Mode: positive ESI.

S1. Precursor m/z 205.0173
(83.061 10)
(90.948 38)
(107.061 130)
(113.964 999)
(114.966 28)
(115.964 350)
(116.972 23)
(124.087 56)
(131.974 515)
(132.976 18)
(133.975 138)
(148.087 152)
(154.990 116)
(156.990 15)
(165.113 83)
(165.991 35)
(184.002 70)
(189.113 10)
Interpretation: Probably not a sample metabolite as such: iron adduct ion, FeC7H9N4+. Retention 7.8 min.

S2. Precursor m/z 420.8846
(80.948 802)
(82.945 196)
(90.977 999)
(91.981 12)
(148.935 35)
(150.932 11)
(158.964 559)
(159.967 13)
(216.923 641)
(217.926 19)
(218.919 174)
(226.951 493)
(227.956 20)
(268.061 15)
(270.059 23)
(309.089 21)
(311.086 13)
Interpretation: Likely inorganic or metal-containing ion. Retention 7.8 min.

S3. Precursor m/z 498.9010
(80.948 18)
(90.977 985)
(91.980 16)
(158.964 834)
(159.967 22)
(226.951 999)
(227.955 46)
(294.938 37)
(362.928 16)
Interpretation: Probably not a sample metabolite as such: salt cluster ion, C7H3O10F6Na6+. Retention 7.8 min.

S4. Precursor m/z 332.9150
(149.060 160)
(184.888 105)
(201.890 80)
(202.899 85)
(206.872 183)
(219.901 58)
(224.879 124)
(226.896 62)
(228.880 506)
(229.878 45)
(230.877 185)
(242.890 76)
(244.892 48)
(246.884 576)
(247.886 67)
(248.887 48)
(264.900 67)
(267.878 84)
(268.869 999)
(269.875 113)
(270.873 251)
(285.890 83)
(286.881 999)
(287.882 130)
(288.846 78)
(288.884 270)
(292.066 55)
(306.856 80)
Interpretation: Likely inorganic or metal-containing ion. Retention 7.8 min.

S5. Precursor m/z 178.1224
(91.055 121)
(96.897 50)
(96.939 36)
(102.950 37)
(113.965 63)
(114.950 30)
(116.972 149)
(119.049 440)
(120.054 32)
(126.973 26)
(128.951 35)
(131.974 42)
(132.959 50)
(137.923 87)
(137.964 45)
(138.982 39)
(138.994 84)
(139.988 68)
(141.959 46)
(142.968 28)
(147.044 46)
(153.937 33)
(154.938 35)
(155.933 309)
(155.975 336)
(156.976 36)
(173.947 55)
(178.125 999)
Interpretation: Neutral losses: C3H9N to 119.049. Fragments with one fitting formula: 91.055 C7H7+. Commonly read as 91.055 (benzyl or tropylium), though other structures fit. No confident formula. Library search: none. Retention 7.8 min.

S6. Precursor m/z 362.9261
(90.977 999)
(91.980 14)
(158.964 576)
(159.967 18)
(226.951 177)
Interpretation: Probably not a sample metabolite as such: salt cluster ion, C5H5O10Na6+. Retention 7.8 min.

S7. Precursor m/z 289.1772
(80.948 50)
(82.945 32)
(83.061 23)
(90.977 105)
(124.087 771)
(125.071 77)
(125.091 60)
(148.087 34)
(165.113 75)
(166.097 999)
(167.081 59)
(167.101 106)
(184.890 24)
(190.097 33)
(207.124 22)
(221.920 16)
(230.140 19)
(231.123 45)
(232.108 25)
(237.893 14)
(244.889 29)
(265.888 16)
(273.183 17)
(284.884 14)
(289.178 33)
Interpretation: Tentative composition C14H21N6O+. Another ion of the same compound would help confirm this. Retention 7.8 min.

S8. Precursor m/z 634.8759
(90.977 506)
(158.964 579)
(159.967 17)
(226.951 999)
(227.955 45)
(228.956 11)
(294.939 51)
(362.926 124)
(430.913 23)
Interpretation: Likely inorganic or metal-containing ion. Retention 7.8 min.

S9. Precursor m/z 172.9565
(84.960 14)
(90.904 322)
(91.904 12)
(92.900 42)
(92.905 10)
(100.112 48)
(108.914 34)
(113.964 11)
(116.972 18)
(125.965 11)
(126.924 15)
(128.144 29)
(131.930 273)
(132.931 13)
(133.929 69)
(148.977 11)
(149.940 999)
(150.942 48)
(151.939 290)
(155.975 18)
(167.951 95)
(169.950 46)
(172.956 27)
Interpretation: Likely inorganic or metal-containing ion. Retention 7.8 min.

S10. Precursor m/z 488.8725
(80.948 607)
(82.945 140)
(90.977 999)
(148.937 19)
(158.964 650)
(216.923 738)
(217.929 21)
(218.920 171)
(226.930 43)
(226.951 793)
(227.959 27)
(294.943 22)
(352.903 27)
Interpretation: Likely inorganic or metal-containing ion. Retention 7.8 min.

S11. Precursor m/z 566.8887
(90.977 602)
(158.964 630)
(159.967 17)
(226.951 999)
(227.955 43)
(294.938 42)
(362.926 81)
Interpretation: Likely inorganic or metal-containing ion. Retention 7.8 min.

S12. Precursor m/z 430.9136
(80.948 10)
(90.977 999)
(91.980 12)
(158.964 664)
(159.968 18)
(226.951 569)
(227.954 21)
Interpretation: Probably not a sample metabolite as such: salt cluster ion, C6H6O12Na7+. Retention 7.7 min.

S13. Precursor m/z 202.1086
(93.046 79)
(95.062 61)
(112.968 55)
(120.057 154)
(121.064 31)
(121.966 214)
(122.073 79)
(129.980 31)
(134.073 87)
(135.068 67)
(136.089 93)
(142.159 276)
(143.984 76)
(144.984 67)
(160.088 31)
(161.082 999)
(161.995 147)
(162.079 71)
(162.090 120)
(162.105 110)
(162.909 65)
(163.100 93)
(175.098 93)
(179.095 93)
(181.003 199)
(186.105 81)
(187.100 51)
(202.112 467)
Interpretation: Tentative composition C10H12N5+. This scan alone may not settle the call. Retention 7.7 min.

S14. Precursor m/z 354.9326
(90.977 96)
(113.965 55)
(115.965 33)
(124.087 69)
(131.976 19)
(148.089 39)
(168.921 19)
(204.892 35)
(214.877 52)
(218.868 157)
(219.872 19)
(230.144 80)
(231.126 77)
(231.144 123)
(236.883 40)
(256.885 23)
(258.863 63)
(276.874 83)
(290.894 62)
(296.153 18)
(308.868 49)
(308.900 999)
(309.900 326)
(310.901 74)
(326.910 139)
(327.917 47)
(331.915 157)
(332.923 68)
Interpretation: Likely inorganic or metal-containing ion. Retention 7.8 min.

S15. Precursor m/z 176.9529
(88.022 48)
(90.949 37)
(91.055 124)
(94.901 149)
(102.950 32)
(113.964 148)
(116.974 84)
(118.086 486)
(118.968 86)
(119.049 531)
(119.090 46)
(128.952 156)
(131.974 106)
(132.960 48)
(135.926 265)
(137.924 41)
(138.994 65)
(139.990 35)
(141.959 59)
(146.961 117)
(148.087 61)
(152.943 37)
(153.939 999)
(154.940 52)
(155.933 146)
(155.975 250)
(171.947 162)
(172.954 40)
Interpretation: Likely inorganic or metal-containing ion. Retention 7.8 min.

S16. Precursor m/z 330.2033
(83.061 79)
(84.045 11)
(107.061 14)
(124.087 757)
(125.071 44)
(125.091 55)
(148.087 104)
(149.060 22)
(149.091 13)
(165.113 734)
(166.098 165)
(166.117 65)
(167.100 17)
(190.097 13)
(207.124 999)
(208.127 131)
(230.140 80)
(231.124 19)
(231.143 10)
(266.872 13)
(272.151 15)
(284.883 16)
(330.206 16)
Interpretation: Fragments with one fitting formula: 83.061 C4H7N2+. No confident formula. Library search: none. Retention 7.8 min.

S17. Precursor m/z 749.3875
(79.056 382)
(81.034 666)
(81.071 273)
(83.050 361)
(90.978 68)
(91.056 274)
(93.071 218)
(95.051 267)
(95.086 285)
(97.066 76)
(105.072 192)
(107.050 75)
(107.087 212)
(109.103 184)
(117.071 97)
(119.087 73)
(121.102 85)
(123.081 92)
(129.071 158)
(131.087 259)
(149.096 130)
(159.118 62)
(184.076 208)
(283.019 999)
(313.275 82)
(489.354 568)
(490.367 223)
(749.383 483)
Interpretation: Fragments with one fitting formula: 159.118 C12H15+, 95.086 C7H11+, 83.050 C5H7O+, 81.034 C5H5O+. No confident formula. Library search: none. Retention 7.8 min.

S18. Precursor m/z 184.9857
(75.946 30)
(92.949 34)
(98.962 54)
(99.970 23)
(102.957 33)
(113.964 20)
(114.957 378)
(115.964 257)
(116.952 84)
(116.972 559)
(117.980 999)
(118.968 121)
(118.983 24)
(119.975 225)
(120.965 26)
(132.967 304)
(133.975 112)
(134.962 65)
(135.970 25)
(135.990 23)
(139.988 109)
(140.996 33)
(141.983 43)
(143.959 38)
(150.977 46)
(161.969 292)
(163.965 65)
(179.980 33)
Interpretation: Likely inorganic or metal-containing ion. Retention 7.8 min.

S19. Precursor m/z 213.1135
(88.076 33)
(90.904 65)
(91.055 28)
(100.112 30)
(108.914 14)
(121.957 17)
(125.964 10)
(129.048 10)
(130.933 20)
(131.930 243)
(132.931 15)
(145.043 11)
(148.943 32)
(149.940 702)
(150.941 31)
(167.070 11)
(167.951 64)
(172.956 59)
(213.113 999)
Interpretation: Likely inorganic or metal-containing ion. Retention 7.8 min.

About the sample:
Listed for the study as a whole: Homo sapiens, environmental samples
MS platform: Orbitrap (Q-Exactive)
Study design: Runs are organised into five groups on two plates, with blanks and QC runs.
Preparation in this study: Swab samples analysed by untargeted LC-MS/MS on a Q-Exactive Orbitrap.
This injection: material: swab
